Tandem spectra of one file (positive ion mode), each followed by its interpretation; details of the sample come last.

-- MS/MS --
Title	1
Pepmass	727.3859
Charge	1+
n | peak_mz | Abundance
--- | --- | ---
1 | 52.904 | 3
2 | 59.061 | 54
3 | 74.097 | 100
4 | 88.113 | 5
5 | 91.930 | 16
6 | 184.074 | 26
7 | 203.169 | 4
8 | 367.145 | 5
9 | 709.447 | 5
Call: Fragments with one fitting formula: 88.113 C5H14N+, 74.097 C4H12N+, 59.061 C2H7N2+. Elutes at 8.5 min.

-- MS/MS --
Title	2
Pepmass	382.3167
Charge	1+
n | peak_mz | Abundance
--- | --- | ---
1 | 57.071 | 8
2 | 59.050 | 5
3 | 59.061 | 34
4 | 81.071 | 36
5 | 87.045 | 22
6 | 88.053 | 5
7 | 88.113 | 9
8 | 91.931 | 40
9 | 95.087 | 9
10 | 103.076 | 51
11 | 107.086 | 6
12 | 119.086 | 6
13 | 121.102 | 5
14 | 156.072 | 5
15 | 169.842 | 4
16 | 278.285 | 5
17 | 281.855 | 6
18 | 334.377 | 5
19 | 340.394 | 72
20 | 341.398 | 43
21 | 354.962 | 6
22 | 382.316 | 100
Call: Fragments with one fitting formula: 121.102 C9H13+, 119.086 C9H11+, 107.086 C8H11+, 95.087 C7H11+, 88.113 C5H14N+, 87.045 C4H7O2+, 81.071 C6H9+, 59.061 C2H7N2+, 59.050 C3H7O+, 57.071 C4H9+. Elutes at 8.7 min.

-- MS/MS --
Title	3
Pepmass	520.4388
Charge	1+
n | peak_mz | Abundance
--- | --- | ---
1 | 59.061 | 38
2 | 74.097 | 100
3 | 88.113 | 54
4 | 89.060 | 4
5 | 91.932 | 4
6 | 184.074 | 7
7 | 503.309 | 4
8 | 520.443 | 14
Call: Fragments with one fitting formula: 88.113 C5H14N+, 74.097 C4H12N+, 59.061 C2H7N2+. Elutes at 8.9 min.

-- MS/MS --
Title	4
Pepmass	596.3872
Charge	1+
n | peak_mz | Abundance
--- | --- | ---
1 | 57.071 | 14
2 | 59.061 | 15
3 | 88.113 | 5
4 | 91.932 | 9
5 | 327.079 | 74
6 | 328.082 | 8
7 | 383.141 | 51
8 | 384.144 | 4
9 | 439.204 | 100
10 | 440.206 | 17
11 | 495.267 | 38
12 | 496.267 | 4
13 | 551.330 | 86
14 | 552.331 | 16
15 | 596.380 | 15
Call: Losses from the precursor: C2H7N to 551.330. Fragments with one fitting formula: 59.061 C2H7N2+, 57.071 C4H9+. Elutes at 9.2 min.

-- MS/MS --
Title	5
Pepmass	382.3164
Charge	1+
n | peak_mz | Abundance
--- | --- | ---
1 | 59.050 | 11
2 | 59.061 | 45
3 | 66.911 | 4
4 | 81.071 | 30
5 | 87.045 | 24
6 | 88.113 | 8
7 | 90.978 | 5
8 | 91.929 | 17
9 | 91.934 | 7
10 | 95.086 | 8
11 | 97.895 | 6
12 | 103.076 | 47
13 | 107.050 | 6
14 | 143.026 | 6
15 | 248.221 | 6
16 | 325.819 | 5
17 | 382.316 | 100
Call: Fragments with one fitting formula: 107.050 C7H7O+, 95.086 C7H11+, 88.113 C5H14N+, 87.045 C4H7O2+, 81.071 C6H9+, 59.061 C2H7N2+, 59.050 C3H7O+. Candidate ion formulas, none certain: C20H40N5O2+ (score 0.08, explains 68%). Elutes at 9.4 min.

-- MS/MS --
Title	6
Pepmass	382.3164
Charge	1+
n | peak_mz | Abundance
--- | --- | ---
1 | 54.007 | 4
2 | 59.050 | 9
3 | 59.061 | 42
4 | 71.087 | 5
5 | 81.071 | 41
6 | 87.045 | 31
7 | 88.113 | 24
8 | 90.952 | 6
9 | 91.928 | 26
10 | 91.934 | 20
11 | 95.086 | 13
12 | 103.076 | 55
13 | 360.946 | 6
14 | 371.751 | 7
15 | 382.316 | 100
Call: Fragments with one fitting formula: 95.086 C7H11+, 88.113 C5H14N+, 87.045 C4H7O2+, 81.071 C6H9+, 71.087 C5H11+, 59.061 C2H7N2+, 59.050 C3H7O+. Candidate ion formulas, none certain: C20H40N5O2+ (score 0.09, explains 68%). Elutes at 10.1 min.

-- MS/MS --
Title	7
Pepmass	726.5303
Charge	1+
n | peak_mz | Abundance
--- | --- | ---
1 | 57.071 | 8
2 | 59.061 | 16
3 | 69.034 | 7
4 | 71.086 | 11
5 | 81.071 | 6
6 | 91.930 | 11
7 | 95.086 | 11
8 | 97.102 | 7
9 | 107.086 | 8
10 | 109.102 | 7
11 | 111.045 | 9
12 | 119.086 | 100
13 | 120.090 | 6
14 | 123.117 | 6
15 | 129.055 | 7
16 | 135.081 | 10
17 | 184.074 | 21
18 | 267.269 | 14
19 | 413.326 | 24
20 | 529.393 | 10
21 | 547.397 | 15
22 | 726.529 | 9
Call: Fragments with one fitting formula: 123.117 C9H15+, 119.086 C9H11+, 109.102 C8H13+, 107.086 C8H11+, 97.102 C7H13+, 95.086 C7H11+, 81.071 C6H9+, 71.086 C5H11+, 69.034 C4H5O+, 59.061 C2H7N2+, 57.071 C4H9+. Elutes at 10.3 min.

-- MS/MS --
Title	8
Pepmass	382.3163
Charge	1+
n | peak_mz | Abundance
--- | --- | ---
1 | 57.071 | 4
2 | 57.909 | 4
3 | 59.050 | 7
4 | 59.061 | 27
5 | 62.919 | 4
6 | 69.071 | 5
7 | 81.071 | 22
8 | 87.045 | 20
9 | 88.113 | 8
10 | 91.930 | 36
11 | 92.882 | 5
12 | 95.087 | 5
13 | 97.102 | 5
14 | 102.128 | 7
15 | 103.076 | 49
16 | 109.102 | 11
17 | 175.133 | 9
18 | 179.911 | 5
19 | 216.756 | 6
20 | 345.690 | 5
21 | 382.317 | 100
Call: Fragments with one fitting formula: 109.102 C8H13+, 102.128 C6H16N+, 97.102 C7H13+, 95.087 C7H11+, 88.113 C5H14N+, 87.045 C4H7O2+, 81.071 C6H9+, 69.071 C5H9+, 59.061 C2H7N2+, 59.050 C3H7O+, 57.071 C4H9+. Elutes at 10.6 min.

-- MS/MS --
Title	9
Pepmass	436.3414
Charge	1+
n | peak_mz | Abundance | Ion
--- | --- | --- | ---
1 | 57.071 | 8 | C4H9+
2 | 59.061 | 5 | 
3 | 71.086 | 21 | C5H11+
4 | 113.133 | 3 | 
5 | 149.024 | 100 | C8H5O3+
6 | 150.027 | 5 | 
7 | 167.034 | 16 | C8H7O4+
8 | 279.160 | 5 | C16H23O4+ (loss of C10H23N)
Call: Likely formula C26H42O4 ([M+NH4]+, ion C26H46NO4+). Likely class: Benzene and substituted derivatives. (p = 0.91). Elutes at 11.0 min.
Structure candidates for C26H42O4 [M+NH4]+, most likely first: Dinonyl phthalate, CCCCCCCCCOC(=O)c1ccccc1C(=O)OCCCCCCCCC, p=0.11; Octyl decyl phthalate, CCCCCCCCCCOC(=O)c1ccccc1C(=O)OCCCCCCCC, p=0.05; 1-O-heptyl 2-O-undecyl benzene-1,2-dicarboxylate, CCCCCCCCCCCOC(=O)c1ccccc1C(=O)OCCCCCCC, p=0.04; bis(2-ethylheptyl) benzene-1,2-dicarboxylate, CCCCCC(CC)COC(=O)c1ccccc1C(=O)OCC(CC)CCCCC, p=0.03; something else, p=0.77

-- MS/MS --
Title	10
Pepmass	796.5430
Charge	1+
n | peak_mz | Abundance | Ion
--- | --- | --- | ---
1 | 60.082 | 3 | 
2 | 74.097 | 5 | C4H12N+
3 | 86.097 | 26 | C5H12N+
4 | 91.930 | 6 | 
5 | 115.123 | 3 | 
6 | 116.144 | 85 | C7H18N+
7 | 117.147 | 3 | 
8 | 125.000 | 12 | 
9 | 184.074 | 100 | 
10 | 185.077 | 11 | 
11 | 796.546 | 16 | precursor
Call: Best ion formula, uncertain: C42H80NNaO9P+. This ion alone may not settle the call. (p = 0.76). Elutes at 11.2 min.

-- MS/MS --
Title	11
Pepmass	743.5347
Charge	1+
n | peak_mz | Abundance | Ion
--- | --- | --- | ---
1 | 59.061 | 100 | C2H7N2+
2 | 60.058 | 4 | 
3 | 60.065 | 12 | 
4 | 86.097 | 3 | 
5 | 119.086 | 4 | C9H11+
6 | 184.074 | 11 | 
Call: A weak lead: PC 32:4, C40H72NO8P, [M+NH4]+. (p = 0.59). Elutes at 11.2 min.

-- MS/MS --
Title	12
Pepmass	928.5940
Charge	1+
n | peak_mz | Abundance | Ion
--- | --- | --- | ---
1 | 67.055 | 8 | C5H7+
2 | 69.071 | 4 | 
3 | 71.086 | 8 | C5H11+
4 | 79.055 | 6 | C6H7+
5 | 81.071 | 7 | C6H9+
6 | 85.102 | 4 | C6H13+
7 | 86.097 | 21 | 
8 | 91.055 | 9 | C7H7+
9 | 93.071 | 6 | C7H9+
10 | 95.086 | 8 | C7H11+
11 | 97.102 | 4 | 
12 | 105.070 | 5 | C8H9+
13 | 109.102 | 6 | C8H13+
14 | 117.070 | 4 | C9H9+
15 | 125.000 | 14 | C2H6O4P+
16 | 131.086 | 5 | C10H11+
17 | 184.074 | 100 | 
18 | 185.077 | 9 | 
19 | 651.536 | 57 | 
20 | 652.539 | 17 | 
Call: Best ion formula, uncertain: C49H87NO13P+. This scan alone may not settle the call. (p = 0.80). Elutes at 11.6 min.

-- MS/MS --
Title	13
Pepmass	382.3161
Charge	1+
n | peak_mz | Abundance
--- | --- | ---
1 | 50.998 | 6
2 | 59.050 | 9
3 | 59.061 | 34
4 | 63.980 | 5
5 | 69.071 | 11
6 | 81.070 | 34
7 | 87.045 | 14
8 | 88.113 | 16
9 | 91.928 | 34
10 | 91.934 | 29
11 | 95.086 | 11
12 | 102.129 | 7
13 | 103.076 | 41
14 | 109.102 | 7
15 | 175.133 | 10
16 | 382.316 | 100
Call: Fragments with one fitting formula: 109.102 C8H13+, 102.129 C6H16N+, 95.086 C7H11+, 88.113 C5H14N+, 87.045 C4H7O2+, 81.070 C6H9+, 69.071 C5H9+, 59.061 C2H7N2+, 59.050 C3H7O+. Elutes at 11.7 min.

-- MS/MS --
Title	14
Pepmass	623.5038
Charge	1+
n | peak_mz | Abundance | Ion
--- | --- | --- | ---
1 | 57.071 | 31 | C4H9+
2 | 67.055 | 35 | C5H7+
3 | 71.086 | 31 | C5H11+
4 | 79.055 | 24 | C6H7+
5 | 81.071 | 29 | C6H9+
6 | 83.086 | 11 | C6H11+
7 | 85.102 | 28 | C6H13+
8 | 91.055 | 32 | C7H7+
9 | 91.928 | 12 | 
10 | 91.934 | 21 | 
11 | 93.071 | 12 | C7H9+
12 | 95.086 | 11 | C7H11+
13 | 105.071 | 11 | C8H9+
14 | 107.086 | 9 | C8H11+
15 | 109.102 | 13 | C8H13+
16 | 117.070 | 20 | C9H9+
17 | 327.078 | 10 | 
18 | 439.206 | 13 | 
19 | 495.268 | 38 | 
20 | 551.330 | 12 | 
21 | 607.388 | 33 | 
22 | 623.506 | 100 | precursor
Call: Ion formula C41H67O4+; adduct and structure open. Likely class: Glycerolipids. (p = 0.98). Elutes at 12.3 min.

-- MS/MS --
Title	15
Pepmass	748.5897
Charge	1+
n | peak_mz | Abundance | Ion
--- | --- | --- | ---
1 | 60.082 | 3 | 
2 | 67.055 | 5 | C5H7+
3 | 79.055 | 5 | C6H7+
4 | 81.071 | 4 | 
5 | 86.097 | 14 | C5H12N+
6 | 91.055 | 6 | C7H7+
7 | 93.071 | 5 | C7H9+
8 | 125.000 | 8 | C2H6O4P+
9 | 184.074 | 100 | 
10 | 185.077 | 4 | 
11 | 364.262 | 8 | C18H39NO4P+
12 | 385.274 | 18 | 
13 | 748.592 | 8 | precursor
Call: Likely the lipid PC 33:0 (C41H82NO8P, [M+H]+). This scan alone may not settle the call. (p = 0.72). Elutes at 12.6 min.

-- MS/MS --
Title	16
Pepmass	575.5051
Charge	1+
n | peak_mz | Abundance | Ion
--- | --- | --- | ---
1 | 57.071 | 24 | C4H9+
2 | 59.061 | 6 | 
3 | 67.055 | 23 | C5H7+
4 | 69.071 | 10 | C5H9+
5 | 71.086 | 13 | C5H11+
6 | 73.029 | 10 | C3H5O2+
7 | 79.055 | 9 | C6H7+
8 | 81.071 | 32 | C6H9+
9 | 83.086 | 12 | C6H11+
10 | 91.929 | 6 | 
11 | 91.934 | 5 | 
12 | 95.086 | 35 | C7H11+
13 | 97.102 | 5 | C7H13+
14 | 109.102 | 8 | C8H13+
15 | 115.107 | 5 | 
16 | 123.118 | 7 | C9H15+
17 | 575.506 | 100 | precursor
Call: Likely formula C37H68O5 ([M+H-H2O]+, ion C37H67O4+). Likely class: Glycerolipids. (p = 0.89). Elutes at 12.7 min.

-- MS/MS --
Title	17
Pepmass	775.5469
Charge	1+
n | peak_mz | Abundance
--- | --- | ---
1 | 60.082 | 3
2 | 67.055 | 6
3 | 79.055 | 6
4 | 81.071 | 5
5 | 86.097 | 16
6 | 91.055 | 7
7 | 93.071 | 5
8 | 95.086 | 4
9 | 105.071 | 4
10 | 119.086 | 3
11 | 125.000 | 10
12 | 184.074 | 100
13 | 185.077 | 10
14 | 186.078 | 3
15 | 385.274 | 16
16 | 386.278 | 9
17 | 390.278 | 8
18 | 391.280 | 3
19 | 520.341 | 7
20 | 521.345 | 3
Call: Best ion formula, uncertain: C45H77NO7P+. The selected precursor is its M+1 isotope peak. (p = 0.76). Elutes at 12.7 min.

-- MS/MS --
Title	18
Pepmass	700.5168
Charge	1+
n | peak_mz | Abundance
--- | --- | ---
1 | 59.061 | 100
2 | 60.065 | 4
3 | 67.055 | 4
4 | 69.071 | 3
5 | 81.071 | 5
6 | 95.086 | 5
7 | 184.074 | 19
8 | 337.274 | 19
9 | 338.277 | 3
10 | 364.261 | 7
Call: Fragments with one fitting formula: 95.086 C7H11+, 81.071 C6H9+, 59.061 C2H7N2+. Elutes at 12.8 min.

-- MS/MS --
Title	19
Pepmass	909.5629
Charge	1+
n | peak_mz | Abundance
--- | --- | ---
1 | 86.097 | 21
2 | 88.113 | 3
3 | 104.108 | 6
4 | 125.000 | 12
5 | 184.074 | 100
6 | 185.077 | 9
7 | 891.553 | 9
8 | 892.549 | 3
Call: Fragments with one fitting formula: 104.108 C5H14NO+, 86.097 C5H12N+. Elutes at 13.5 min.

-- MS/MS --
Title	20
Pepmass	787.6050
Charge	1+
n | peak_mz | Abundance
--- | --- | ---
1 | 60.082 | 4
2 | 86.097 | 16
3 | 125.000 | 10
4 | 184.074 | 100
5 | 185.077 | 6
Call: Best ion formula, uncertain: C44H85NO8P+. The selected precursor is its M+1 isotope peak. (p = 0.68). Elutes at 13.7 min.

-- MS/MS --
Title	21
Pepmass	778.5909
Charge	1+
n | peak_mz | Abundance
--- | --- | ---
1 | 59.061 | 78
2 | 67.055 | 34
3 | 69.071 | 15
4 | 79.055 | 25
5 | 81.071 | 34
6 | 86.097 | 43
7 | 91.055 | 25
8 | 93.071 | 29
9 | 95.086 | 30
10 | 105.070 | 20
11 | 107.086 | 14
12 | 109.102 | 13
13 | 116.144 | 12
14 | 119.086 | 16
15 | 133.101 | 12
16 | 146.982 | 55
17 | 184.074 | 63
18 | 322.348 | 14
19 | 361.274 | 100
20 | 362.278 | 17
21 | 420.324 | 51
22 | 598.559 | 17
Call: Fragments with one fitting formula: 133.101 C10H13+, 119.086 C9H11+, 116.144 C7H18N+, 109.102 C8H13+, 107.086 C8H11+, 105.070 C8H9+, 95.086 C7H11+, 93.071 C7H9+, 91.055 C7H7+, 86.097 C5H12N+, 81.071 C6H9+, 79.055 C6H7+, 69.071 C5H9+, 67.055 C5H7+, 59.061 C2H7N2+. Elutes at 13.9 min.

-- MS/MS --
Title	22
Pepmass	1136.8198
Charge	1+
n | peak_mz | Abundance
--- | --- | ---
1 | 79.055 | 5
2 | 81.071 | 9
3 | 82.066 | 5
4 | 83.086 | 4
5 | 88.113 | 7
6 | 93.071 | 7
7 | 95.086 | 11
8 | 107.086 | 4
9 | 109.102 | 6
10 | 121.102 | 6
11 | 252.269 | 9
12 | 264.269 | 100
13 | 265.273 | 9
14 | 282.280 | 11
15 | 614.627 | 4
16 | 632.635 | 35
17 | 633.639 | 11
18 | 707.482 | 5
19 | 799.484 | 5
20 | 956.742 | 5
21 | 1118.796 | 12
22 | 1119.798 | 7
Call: Fragments with one fitting formula: 121.102 C9H13+, 109.102 C8H13+, 95.086 C7H11+, 93.071 C7H9+, 88.113 C5H14N+, 81.071 C6H9+. Elutes at 14.2 min.

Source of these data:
Species: Homo sapiens
Mass spectrometer: Q-Exactive
Preparation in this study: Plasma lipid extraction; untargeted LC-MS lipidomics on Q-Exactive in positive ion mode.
Sample metadata: method: positive mode LC-MS, Q-Exactive; clinical group: early-stage lung cancer; material: plasma
Dataset: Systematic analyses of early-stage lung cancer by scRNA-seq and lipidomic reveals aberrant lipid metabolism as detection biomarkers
